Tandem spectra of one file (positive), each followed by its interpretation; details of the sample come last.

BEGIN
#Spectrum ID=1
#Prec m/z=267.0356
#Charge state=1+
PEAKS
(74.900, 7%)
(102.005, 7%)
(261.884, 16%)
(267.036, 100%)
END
Reads as metal adduct ion. A better scan would help confirm this. (p = 0.95). Retention time: 14.6 min.

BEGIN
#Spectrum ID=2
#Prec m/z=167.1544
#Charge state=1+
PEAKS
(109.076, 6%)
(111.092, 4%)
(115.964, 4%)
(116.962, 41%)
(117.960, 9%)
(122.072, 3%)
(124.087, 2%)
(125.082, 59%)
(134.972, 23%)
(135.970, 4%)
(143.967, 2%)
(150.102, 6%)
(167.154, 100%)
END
By mass alone: 111.092 C6H11N2+, 109.076 C6H9N2+. Retention time: 14.6 min.

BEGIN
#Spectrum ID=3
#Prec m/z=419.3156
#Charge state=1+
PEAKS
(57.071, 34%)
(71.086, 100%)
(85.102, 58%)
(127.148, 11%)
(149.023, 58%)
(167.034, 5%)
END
Assigned ions: 167.034 C8H7O4+, 149.023 C8H5O3+, 127.148 C9H19+, 85.102 C6H13+, 71.086 C5H11+, 57.071 C4H9+. Ion C26H43O4+, likely [M+H]+ of C26H42O4; structure open. Class: Benzene and substituted derivatives. (p = 0.97). Retention time: 14.4 min.
Candidates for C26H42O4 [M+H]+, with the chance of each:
- Diisononyl phthalate, CC(C)CCCCCCOC(=O)c1ccccc1C(=O)OCCCCCCC(C)C 0.30
- Bis(3,5,5-trimethylhexyl) phthalate, CC(CCOC(=O)c1ccccc1C(=O)OCCC(C)CC(C)(C)C)CC(C)(C)C 0.05
- bis(2,4-dimethylheptyl) benzene-1,2-dicarboxylate, CCCC(C)CC(C)COC(=O)c1ccccc1C(=O)OCC(C)CC(C)CCC 0.03
- none of these 0.62

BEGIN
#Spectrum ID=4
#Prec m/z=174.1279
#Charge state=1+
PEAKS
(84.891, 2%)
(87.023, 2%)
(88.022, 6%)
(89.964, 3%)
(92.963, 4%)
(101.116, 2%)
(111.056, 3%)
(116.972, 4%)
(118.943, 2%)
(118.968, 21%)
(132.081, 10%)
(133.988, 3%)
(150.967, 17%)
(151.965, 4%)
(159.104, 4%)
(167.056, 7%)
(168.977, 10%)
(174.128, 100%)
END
Ion formula probably C12H16N+. A better scan would help confirm this. Retention time: 14.5 min.

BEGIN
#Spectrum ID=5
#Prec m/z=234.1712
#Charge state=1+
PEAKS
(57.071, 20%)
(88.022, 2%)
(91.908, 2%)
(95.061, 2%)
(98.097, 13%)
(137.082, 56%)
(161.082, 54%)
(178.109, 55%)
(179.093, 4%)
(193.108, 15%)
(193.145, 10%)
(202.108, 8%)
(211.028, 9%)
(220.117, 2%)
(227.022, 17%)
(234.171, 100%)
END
Fragments: 178.109 C8H12N5+, 137.082 C6H9N4+. Ion C12H20N5+, likely [M+H]+ of C12H19N5; structure open. (p = 0.73). Retention time: 14.7 min.

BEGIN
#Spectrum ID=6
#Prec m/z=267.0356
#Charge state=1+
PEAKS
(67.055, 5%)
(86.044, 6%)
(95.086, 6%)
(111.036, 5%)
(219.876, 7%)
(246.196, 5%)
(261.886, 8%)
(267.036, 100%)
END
Reads as metal adduct ion. A better scan would help confirm this. (p = 0.95). Retention time: 14.5 min.

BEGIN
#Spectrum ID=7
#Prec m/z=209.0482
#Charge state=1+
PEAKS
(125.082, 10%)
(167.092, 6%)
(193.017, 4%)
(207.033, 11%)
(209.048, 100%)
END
Reads as siloxane background ion. A better scan would help confirm this. (p = 0.93). Retention time: 14.5 min.

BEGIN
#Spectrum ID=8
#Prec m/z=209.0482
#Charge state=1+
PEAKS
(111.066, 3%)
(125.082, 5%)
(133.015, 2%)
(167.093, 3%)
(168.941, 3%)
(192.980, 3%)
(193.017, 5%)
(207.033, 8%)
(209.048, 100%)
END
Reads as metal adduct ion. A better scan would help confirm this. (p = 0.95). Retention time: 14.5 min.

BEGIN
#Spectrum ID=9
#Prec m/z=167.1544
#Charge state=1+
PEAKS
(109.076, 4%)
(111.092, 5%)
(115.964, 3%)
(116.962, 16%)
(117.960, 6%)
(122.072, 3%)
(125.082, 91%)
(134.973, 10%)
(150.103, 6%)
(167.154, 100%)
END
No annotation. Retention time: 14.4 min.

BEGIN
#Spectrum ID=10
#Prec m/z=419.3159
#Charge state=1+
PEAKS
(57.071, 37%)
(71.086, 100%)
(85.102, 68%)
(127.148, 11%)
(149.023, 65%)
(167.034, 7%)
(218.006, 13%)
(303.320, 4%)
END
Peaks explained: 149.023 C8H5O3+, 85.102 C6H13+, 71.086 C5H11+, 57.071 C4H9+. Ion C26H43O4+, likely [M+H]+ of C26H42O4; structure open. Class: Benzene and substituted derivatives. (p = 0.96). Retention time: 14.6 min.
Candidates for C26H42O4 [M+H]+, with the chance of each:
- Diisononyl phthalate, CC(C)CCCCCCOC(=O)c1ccccc1C(=O)OCCCCCCC(C)C 0.30
- Bis(3,5,5-trimethylhexyl) phthalate, CC(CCOC(=O)c1ccccc1C(=O)OCCC(C)CC(C)(C)C)CC(C)(C)C 0.05
- bis(2,4-dimethylheptyl) benzene-1,2-dicarboxylate, CCCC(C)CC(C)COC(=O)c1ccccc1C(=O)OCC(C)CC(C)CCC 0.03
- none of these 0.62

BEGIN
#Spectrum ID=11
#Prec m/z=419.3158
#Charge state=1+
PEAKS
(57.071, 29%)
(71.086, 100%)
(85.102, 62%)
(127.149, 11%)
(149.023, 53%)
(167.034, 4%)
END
Fragment formulas: 149.023 C8H5O3+, 127.149 C9H19+, 85.102 C6H13+, 71.086 C5H11+, 57.071 C4H9+. Ion C26H43O4+, likely [M+H]+ of C26H42O4; structure open. Class: Benzene and substituted derivatives. (p = 0.97). Retention time: 14.5 min.
Candidates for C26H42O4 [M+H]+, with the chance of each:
- Diisononyl phthalate, CC(C)CCCCCCOC(=O)c1ccccc1C(=O)OCCCCCCC(C)C 0.30
- Bis(3,5,5-trimethylhexyl) phthalate, CC(CCOC(=O)c1ccccc1C(=O)OCCC(C)CC(C)(C)C)CC(C)(C)C 0.05
- bis(2,4-dimethylheptyl) benzene-1,2-dicarboxylate, CCCC(C)CC(C)COC(=O)c1ccccc1C(=O)OCC(C)CC(C)CCC 0.03
- none of these 0.62

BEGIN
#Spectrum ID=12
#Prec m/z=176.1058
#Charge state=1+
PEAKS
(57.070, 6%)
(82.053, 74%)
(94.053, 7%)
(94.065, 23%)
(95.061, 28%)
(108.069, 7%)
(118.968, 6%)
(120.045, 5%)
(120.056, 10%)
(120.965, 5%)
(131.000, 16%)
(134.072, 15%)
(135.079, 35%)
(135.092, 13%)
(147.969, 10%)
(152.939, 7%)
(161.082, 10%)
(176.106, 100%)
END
By mass alone: 135.092 C8H11N2+, 134.072 C7H8N3+, 94.065 C6H8N+. Retention time: 14.4 min.

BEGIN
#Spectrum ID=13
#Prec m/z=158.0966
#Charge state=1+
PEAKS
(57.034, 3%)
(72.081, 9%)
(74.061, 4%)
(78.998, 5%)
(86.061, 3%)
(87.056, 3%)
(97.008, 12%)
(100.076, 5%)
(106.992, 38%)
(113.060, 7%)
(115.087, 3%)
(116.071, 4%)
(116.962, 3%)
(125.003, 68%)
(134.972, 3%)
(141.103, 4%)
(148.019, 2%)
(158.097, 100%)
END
Ion formula probably C11H12N+. A better scan would help confirm this. Some main peaks are unassigned, so the spectrum may be mixed. Retention time: 14.5 min.

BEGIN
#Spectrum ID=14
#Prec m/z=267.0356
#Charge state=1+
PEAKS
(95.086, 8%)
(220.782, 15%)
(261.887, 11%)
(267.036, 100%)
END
Reads as metal adduct ion. A better scan would help confirm this. (p = 0.95). Retention time: 14.6 min.

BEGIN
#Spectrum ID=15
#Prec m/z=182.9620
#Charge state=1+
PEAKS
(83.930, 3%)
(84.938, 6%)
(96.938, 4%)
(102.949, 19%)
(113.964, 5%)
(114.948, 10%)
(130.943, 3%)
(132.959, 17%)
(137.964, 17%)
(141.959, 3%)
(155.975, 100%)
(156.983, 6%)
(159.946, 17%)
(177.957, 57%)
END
Reads as inorganic or metal-containing ion. (p = 0.80). Retention time: 14.6 min.

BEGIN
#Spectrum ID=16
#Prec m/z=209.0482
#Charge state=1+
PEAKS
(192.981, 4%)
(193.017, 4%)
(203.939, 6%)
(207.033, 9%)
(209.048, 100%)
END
Reads as inorganic or metal-containing ion. A better scan would help confirm this. (p = 0.78). Retention time: 14.6 min.

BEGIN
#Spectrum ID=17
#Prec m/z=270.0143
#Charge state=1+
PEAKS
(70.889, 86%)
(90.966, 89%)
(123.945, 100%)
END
Reads as siloxane background ion. A better scan would help confirm this. (p = 0.93). Retention time: 14.8 min.

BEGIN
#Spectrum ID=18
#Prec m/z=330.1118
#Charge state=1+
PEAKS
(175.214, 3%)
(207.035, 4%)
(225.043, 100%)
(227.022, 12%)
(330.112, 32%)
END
Reads as siloxane background ion. (p = 0.95). Retention time: 14.8 min.

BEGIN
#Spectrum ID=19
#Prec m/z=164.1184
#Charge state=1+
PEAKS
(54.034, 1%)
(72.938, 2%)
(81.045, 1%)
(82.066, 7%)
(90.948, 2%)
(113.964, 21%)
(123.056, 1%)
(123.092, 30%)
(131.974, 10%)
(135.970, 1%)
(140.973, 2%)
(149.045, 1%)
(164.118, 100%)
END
Composition C9H14N3+; not identified further. A better scan would help confirm this. (p = 0.98). Retention time: 14.4 min.

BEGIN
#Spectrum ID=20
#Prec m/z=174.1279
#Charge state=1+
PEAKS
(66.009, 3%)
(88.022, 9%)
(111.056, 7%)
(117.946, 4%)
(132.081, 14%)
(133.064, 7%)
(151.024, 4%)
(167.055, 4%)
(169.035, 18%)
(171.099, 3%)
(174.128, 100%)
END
Ion C12H16N+, likely [M+H]+ of C12H15N; structure open. Retention time: 14.7 min.

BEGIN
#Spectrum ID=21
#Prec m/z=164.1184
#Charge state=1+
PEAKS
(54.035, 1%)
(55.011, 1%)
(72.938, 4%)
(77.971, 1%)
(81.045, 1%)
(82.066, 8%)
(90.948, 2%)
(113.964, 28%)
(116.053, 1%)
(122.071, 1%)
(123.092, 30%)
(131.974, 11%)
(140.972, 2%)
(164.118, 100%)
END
Composition C9H14N3+; not identified further. A better scan would help confirm this. Retention time: 14.5 min.

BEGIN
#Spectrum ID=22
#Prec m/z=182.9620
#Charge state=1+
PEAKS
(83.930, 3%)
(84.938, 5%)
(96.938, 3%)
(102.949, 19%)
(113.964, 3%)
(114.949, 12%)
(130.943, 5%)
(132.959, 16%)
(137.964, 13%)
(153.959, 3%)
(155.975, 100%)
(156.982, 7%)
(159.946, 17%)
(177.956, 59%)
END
Reads as inorganic or metal-containing ion. (p = 0.80). Retention time: 14.5 min.

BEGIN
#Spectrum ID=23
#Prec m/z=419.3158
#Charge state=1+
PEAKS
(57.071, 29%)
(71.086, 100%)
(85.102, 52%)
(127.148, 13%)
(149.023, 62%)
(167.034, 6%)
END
Ion C26H43O4+, likely [M+H]+ of C26H42O4; structure open. Class: Benzene and substituted derivatives. (p = 0.97). Retention time: 14.5 min.
Candidates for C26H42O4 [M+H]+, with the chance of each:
- Diisononyl phthalate, CC(C)CCCCCCOC(=O)c1ccccc1C(=O)OCCCCCCC(C)C 0.30
- Bis(3,5,5-trimethylhexyl) phthalate, CC(CCOC(=O)c1ccccc1C(=O)OCCC(C)CC(C)(C)C)CC(C)(C)C 0.05
- bis(2,4-dimethylheptyl) benzene-1,2-dicarboxylate, CCCC(C)CC(C)COC(=O)c1ccccc1C(=O)OCC(C)CC(C)CCC 0.03
- none of these 0.62

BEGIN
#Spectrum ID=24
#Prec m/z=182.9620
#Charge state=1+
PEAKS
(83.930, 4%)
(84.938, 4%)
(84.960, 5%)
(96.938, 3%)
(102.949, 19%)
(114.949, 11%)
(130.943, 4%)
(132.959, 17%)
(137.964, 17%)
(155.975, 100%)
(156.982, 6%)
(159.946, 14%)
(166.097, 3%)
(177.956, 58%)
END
Reads as inorganic or metal-containing ion. (p = 0.80). Retention time: 14.4 min.

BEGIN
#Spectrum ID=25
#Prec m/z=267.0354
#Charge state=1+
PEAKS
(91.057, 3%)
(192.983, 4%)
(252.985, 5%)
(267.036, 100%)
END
Reads as inorganic or metal-containing ion. A better scan would help confirm this. (p = 0.75). Retention time: 14.7 min.

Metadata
MS platform: Q Exactive HF
Preparation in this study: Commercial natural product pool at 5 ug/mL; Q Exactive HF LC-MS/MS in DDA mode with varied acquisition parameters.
Material: commercial natural products pool
Method: DDA, NCE 20
Dose: 5 ug/mL
Study: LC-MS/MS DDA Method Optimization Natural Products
